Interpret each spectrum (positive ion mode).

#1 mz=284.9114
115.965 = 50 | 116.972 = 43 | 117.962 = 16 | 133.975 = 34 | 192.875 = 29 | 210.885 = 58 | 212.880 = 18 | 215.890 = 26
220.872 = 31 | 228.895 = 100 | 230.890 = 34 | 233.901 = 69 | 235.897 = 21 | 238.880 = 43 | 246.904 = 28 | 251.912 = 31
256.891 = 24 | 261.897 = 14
Reads as inorganic or metal-containing ion. Confidence 0.80. Eluted at 10.7 min.

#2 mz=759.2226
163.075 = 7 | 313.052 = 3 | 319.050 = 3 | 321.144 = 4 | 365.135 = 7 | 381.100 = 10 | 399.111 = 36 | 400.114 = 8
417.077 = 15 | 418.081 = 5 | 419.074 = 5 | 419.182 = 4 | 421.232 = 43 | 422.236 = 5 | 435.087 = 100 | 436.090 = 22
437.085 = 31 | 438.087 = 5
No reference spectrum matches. Candidate ion formulas, none certain: C27H43N4O19S+ (score 0.12, explains 100%). Eluted at 6.8 min.

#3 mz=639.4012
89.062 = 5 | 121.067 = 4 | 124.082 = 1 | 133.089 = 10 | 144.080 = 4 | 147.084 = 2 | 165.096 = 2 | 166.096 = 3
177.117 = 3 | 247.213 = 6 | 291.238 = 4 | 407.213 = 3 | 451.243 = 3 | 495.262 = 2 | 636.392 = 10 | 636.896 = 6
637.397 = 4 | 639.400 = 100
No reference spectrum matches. Formula: undetermined. By mass alone: 144.080 C10H10N+. Eluted at 7.0 min.

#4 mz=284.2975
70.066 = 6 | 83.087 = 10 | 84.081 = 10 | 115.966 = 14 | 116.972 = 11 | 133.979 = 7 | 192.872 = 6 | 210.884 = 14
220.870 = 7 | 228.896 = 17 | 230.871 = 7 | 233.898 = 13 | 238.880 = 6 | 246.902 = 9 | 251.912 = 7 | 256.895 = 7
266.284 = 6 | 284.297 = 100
Reads as inorganic or metal-containing ion. Confidence 0.80. Eluted at 9.3 min.

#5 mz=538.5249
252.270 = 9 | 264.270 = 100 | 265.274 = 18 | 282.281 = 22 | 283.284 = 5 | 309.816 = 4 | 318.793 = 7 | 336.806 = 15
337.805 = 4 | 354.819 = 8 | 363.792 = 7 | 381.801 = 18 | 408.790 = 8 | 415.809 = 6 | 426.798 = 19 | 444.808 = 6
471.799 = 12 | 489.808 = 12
Reads as inorganic or metal-containing ion. Confidence 0.80. Eluted at 10.8 min.

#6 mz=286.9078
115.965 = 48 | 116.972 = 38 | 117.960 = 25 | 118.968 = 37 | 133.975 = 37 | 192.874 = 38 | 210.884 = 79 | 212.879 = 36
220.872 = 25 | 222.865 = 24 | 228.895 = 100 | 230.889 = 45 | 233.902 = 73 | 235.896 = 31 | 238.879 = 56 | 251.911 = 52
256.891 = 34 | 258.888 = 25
Reads as inorganic or metal-containing ion. Confidence 0.80. Eluted at 11.1 min.

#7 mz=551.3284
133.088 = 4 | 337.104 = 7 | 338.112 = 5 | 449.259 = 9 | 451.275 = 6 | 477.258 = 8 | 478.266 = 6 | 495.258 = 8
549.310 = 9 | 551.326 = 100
Ion formula probably C33H44FN2O4+. This scan alone may not settle the call. Eluted at 8.4 min.

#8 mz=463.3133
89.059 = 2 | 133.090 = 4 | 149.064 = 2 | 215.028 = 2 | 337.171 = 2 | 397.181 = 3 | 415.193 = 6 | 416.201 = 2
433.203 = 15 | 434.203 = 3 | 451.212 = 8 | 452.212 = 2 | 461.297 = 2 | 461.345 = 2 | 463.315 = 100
Ion formula probably C24H44N2NaO5+. Another ion of the same compound would help confirm this. Eluted at 7.2 min.

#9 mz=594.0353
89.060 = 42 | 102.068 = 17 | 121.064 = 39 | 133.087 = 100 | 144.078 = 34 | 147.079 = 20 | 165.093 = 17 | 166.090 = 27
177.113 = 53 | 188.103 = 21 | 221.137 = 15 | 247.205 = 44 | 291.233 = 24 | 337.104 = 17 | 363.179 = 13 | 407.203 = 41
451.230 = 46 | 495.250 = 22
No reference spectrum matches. Formula: undetermined. By mass alone: 89.060 C4H9O2+. Commonly read as 89.060 (polyethylene glycol unit), though other structures fit. Eluted at 6.9 min.

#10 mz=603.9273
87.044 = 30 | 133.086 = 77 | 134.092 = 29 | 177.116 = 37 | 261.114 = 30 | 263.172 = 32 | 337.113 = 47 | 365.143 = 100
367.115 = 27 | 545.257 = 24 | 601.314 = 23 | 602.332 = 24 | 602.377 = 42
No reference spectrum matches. Formula: undetermined. By mass alone: 133.086 C6H13O3+, 87.044 C4H7O2+. Commonly read as 133.086 (polyethylene glycol unit), though other structures fit. Eluted at 8.4 min.

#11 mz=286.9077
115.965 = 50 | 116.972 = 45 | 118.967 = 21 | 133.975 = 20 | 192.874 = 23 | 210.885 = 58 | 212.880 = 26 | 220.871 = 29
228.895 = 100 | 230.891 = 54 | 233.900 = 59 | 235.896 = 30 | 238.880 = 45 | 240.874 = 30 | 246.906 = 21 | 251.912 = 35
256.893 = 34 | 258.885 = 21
Reads as inorganic or metal-containing ion. Confidence 0.80. Eluted at 10.5 min.

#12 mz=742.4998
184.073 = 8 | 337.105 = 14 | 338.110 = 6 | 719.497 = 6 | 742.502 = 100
Tentatively the lipid PC 32:4;O (C40H72NO9P, [M+H]+). Confidence 0.53. Eluted at 9.6 min.
Assigned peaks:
- 742.502 C40H73NO9P+ (precursor)
- 337.105 C13H22O8P+
- 184.073 C5H15NO4P+

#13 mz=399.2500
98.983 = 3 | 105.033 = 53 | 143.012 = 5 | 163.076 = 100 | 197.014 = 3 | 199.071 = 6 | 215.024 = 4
Tentatively Tri(butoxyethyl)phosphate, CCCCOCCOP(=O)(OCCOCCCC)OCCOCCCC (C18H39O7P, [M+H]+). Class: Organic phosphoric acids and derivatives. This scan alone may not settle the call. Confidence 0.70. Eluted at 6.8 min.
Possible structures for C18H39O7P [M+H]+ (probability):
- Tri(butoxyethyl)phosphate, CCCCOCCOP(=O)(OCCOCCCC)OCCOCCCC 0.75
- tris[1-(2-methylpropoxy)ethyl] phosphate, CC(C)COC(C)OP(=O)(OC(C)OCC(C)C)OC(C)OCC(C)C 0.03
- tris[2-(2-methylpropoxy)ethyl] phosphate, CC(C)COCCOP(=O)(OCCOCC(C)C)OCCOCC(C)C 0.03
- none of these 0.19
Assigned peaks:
- 163.076 C10H11O2+
- 105.033 C7H5O+

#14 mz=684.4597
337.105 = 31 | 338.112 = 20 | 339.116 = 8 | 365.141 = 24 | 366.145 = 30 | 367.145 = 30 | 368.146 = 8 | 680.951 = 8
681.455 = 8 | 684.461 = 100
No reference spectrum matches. Candidate ion formulas, none certain: C37H67NO8P+ (score 0.11, explains 85%). Eluted at 9.2 min.

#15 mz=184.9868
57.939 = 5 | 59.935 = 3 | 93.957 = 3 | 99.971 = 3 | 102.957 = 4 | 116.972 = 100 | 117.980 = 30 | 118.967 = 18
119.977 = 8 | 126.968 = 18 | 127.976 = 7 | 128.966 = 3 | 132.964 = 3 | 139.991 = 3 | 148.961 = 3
Reads as inorganic or metal-containing ion. Confidence 0.80. Eluted at 10.7 min.

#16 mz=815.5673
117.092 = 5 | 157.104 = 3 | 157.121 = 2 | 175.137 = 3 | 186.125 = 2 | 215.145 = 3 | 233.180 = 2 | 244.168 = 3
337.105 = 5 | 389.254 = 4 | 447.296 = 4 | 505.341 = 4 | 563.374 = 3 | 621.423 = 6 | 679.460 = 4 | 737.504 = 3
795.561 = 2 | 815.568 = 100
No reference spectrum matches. Formula: undetermined. Losses from the precursor: HF to 795.561. Eluted at 9.8 min.

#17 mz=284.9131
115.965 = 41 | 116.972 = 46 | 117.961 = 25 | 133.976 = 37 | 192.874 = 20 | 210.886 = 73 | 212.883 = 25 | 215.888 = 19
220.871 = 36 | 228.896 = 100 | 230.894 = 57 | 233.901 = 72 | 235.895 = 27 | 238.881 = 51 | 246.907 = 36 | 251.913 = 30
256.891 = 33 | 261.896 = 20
Reads as inorganic or metal-containing ion. Confidence 0.80. Eluted at 10.2 min.

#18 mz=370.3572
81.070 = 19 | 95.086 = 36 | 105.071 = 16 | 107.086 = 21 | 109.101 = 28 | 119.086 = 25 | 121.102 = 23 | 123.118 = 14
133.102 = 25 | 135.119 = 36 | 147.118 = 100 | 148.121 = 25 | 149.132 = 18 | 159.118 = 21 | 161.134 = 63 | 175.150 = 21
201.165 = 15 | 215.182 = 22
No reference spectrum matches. Formula: undetermined. By mass alone: 109.101 C8H13+. Eluted at 10.4 min.

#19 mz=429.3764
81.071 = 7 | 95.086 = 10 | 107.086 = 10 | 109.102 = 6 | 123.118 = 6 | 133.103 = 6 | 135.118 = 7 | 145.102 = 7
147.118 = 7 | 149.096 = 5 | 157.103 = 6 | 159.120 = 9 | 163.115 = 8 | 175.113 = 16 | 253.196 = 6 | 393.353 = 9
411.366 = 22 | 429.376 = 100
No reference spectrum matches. Formula: undetermined. Losses from the precursor: H2O to 411.366. By mass alone: 149.096 C10H13O+, 95.086 C7H11+. Eluted at 9.4 min.

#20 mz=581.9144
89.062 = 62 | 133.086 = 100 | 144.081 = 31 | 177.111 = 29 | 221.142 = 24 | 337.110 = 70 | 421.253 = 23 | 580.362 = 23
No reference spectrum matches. Formula: undetermined. By mass alone: 144.081 C10H10N+, 133.086 C6H13O3+. Commonly read as 133.086 (polyethylene glycol unit), though other structures fit. Eluted at 8.4 min.

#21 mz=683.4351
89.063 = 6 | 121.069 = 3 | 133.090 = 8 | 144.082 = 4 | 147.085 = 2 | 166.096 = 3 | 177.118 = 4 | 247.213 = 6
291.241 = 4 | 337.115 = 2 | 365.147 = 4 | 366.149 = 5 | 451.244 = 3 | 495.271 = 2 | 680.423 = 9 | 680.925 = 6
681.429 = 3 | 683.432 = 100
Ion formula probably C35H64NaO11+. This scan alone may not settle the call. Eluted at 7.0 min.

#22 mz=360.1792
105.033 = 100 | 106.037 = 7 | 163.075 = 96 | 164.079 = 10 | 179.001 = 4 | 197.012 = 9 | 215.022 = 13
Tentatively Di(propylene glycol) dibenzoate, CC(COCC(C)OC(=O)c1ccccc1)OC(=O)c1ccccc1 (C20H22O5, [M+NH4]+). Confidence 0.62. Eluted at 6.7 min.
Possible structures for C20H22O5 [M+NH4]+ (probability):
- Di(propylene glycol) dibenzoate, CC(COCC(C)OC(=O)c1ccccc1)OC(=O)c1ccccc1 0.62
- 2-(2-benzoyloxypropoxy)propyl benzoate, CC(COC(=O)c1ccccc1)OCC(C)OC(=O)c1ccccc1 0.14
- 2-(1-benzoyloxypropan-2-yloxy)propyl benzoate, CC(COC(=O)c1ccccc1)OC(C)COC(=O)c1ccccc1 0.06
- 3-(3-benzoyloxypropoxy)propyl benzoate, O=C(OCCCOCCCOC(=O)c1ccccc1)c1ccccc1 0.04
- none of these 0.14
Assigned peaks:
- 163.075 C10H11O2+
- 105.033 C7H5O+

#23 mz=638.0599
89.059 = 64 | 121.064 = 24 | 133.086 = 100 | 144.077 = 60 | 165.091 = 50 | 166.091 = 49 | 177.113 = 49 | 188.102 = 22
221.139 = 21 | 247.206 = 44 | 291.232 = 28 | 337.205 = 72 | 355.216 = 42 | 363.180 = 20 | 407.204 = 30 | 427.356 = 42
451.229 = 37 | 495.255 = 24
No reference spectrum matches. Formula: undetermined. By mass alone: 133.086 C6H13O3+, 89.059 C4H9O2+. Commonly read as 133.086 (polyethylene glycol unit), 89.059 (polyethylene glycol unit), though other structures fit. Eluted at 6.8 min.

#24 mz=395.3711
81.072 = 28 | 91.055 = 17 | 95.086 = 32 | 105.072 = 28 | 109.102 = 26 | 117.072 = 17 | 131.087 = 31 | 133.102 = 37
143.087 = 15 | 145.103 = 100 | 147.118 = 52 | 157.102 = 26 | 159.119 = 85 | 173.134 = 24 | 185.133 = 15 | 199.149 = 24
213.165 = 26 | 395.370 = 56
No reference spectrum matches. Formula: undetermined. Eluted at 9.2 min.

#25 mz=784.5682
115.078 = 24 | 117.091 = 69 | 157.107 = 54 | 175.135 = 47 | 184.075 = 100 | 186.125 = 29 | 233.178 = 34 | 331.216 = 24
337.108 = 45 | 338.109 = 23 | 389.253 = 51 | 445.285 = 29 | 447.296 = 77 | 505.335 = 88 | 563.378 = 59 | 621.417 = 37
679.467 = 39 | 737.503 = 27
Ion formula probably C44H83NO6PS+. This scan alone may not settle the call. Eluted at 9.6 min.

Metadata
Sample origin: Homo sapiens
Mass spectrometer: maXis
Preparation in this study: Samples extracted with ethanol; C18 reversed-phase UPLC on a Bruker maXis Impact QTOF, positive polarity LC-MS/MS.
Method: C18 RP-UPLC maXis Impact positive mode
Clinical group: healthy late preterm infant
Material: feces
Tags: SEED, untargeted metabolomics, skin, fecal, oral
